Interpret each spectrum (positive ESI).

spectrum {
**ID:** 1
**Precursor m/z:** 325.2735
95.083 <11>,
97.100 <7> <C7H13+>,
119.086 <10> <C9H11+>,
123.116 <9> <C9H15+>,
133.103 <10>,
135.119 <8>,
141.128 <25> <C9H17O+>,
147.116 <10> <C11H15+>,
149.141 <9>,
161.081 <10>,
163.150 <9>,
173.134 <8>,
175.149 <8> <C13H19+>,
179.178 <11> <C13H23+>,
181.154 <11>,
183.141 <12>,
183.171 <17>,
227.189 <9>,
233.220 <6>,
243.162 <5>,
245.224 <14> <C18H29+ (loss of C2H8O3)>,
251.177 <6>,
251.227 <11>,
252.250 <5>,
261.222 <23> <C18H29O+ (loss of C2H8O2)>,
263.237 <28> <C18H31O+ (loss of C2H6O2)>,
264.242 <7>,
279.232 <100> <C18H31O2+ (loss of C2H6O)>,
280.225 <7>,
281.235 <10>,
323.131 <9>,
325.270 <24> <C20H37O3+ precursor>
}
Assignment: Likely formula C20H36O3 ([M+H]+, ion C20H37O3+). Elutes at 7.6 min.

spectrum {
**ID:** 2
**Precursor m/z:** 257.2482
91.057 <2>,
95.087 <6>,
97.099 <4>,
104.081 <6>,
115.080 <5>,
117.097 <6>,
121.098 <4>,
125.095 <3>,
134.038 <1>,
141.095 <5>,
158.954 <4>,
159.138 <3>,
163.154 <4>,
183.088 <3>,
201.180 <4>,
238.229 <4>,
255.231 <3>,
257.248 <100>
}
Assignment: Tentative composition C16H33O2+. Elutes at 7.6 min.

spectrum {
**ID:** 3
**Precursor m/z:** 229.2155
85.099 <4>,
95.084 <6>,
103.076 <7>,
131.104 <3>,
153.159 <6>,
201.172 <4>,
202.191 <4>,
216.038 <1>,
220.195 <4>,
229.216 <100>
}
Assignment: Likely formula C14H28O2 ([M+H]+, ion C14H29O2+). Elutes at 7.6 min.

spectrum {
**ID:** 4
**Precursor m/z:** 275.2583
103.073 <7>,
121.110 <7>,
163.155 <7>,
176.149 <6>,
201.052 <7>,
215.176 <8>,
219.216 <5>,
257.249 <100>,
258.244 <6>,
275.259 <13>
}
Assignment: Tentative composition C16H35O3+. This scan alone may not settle the call. Elutes at 7.7 min.

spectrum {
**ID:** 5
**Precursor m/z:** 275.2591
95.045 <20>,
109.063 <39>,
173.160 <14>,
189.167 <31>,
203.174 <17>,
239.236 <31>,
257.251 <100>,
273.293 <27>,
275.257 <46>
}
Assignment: Tentative composition C16H35O3+. This scan alone may not settle the call. Elutes at 7.7 min.

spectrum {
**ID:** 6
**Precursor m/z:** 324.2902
95.084 <6> <C7H11+>,
97.104 <5>,
107.085 <6> <C8H11+>,
109.102 <6> <C8H13+>,
115.078 <7>,
121.102 <4> <C9H13+>,
123.119 <5>,
125.098 <9>,
129.090 <6> <C7H13O2+>,
135.115 <13>,
137.132 <8> <C10H17+>,
139.110 <7>,
149.134 <10>,
153.125 <5>,
155.182 <5>,
163.146 <5>,
167.141 <12>,
171.138 <8> <C10H19O2+>,
177.164 <11> <C13H21+>,
185.149 <5>,
199.168 <19> <C12H23O2+>,
209.191 <5> <C14H25O+>,
213.183 <19> <C13H25O2+>,
223.205 <5> <C15H27O+>,
227.199 <7> <C14H27O2+ (loss of C6H11N)>,
247.240 <43> <C18H31+ (loss of C2H7NO2)>,
248.249 <4>,
265.252 <100> <C18H33O+ (loss of C2H5NO)>,
266.253 <28>,
283.263 <62> <C18H35O2+ (loss of C2H3N)>,
284.269 <15>,
284.286 <11>
}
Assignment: Tentative composition C20H38NO2+. Elutes at 7.8 min.

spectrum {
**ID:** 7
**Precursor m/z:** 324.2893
97.061 <9>,
97.101 <22> <C7H13+>,
99.115 <5>,
109.102 <12> <C8H13+>,
110.104 <7>,
111.120 <9>,
121.105 <6>,
125.097 <5> <C8H13O+>,
125.133 <5> <C9H17+>,
127.149 <9> <C9H19+>,
129.088 <7>,
141.165 <4> <C10H21+>,
149.135 <8>,
150.133 <5>,
153.126 <10>,
163.147 <13> <C12H19+>,
165.162 <5>,
177.161 <6>,
179.170 <5>,
181.157 <13> <C12H21O+>,
185.155 <7>,
196.145 <5>,
199.168 <10> <C12H23O2+>,
202.197 <6>,
209.182 <6>,
213.186 <8> <C13H25O2+>,
227.196 <9>,
247.239 <51>,
248.242 <9>,
253.248 <6>,
265.252 <100> <C18H33O+ (loss of C2H5NO)>,
266.256 <8>,
280.238 <5>,
283.264 <77> <C18H35O2+ (loss of C2H3N)>,
284.255 <4>,
322.237 <4>
}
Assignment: Tentative composition C20H38NO2+. Elutes at 7.8 min.

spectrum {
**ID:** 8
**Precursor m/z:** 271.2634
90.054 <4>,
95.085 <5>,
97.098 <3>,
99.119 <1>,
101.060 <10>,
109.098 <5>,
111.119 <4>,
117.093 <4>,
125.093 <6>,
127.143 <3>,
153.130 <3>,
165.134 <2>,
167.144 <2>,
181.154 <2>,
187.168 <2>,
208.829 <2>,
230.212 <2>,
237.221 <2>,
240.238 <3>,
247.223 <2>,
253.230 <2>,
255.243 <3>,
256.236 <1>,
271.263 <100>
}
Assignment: Likely formula C17H34O2 ([M+H]+, ion C17H35O2+). Elutes at 7.8 min.

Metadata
Organism or sample type: Homo sapiens
MS platform: maXis
Preparation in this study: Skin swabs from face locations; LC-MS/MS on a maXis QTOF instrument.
Material: facial skin swab
Time: day 14, 24 hours after use
Treatment: Colgate facial cleanser
Dataset: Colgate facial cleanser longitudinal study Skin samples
Keywords: Facial cleanser, skin, temporal
